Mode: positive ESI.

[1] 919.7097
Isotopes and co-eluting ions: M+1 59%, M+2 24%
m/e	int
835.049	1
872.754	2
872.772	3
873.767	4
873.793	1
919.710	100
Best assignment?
Tentative composition C57H100KO6+. Another ion of the same compound would help confirm this. Elutes at 13.2 min. CE 10.

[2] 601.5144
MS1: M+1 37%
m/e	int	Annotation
69.068	1
81.068	1
95.086	1	C7H11+
109.101	2	C8H13+
119.082	1
121.099	1
123.116	1	C9H15+
133.102	1	C10H13+
135.116	2	C10H15+
149.132	1	C11H17+
161.131	1	C12H17+
163.149	1
164.149	1
165.165	1
171.136	1
203.176	1
213.162	1	C16H21+
227.881	1
245.225	2	C18H29+
247.171	1
249.794	1
263.237	1	C18H31O+
265.245	1
265.252	2	C18H33O+
316.232	1
319.258	1
320.261	1
321.277	1	C21H37O2+
533.134	1
538.624	1
545.487	1	C36H65O3+
580.244	1
601.515	100	precursor
Which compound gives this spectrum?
Tentative composition C39H69O4+. (p = 0.79). Elutes at 13.2 min. CE 10.

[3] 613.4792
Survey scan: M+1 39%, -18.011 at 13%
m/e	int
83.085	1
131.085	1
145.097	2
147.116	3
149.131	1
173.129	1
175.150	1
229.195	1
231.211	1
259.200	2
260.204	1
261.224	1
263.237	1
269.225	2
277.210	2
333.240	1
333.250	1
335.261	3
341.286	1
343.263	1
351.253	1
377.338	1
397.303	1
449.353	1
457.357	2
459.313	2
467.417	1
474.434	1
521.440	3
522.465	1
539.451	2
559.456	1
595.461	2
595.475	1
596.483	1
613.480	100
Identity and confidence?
Ion formula C39H65O5+; adduct and structure open. A better scan would help confirm this. Elutes at 13.1 min. CE 10.

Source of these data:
MS platform: Waters SYNAPT G2-S
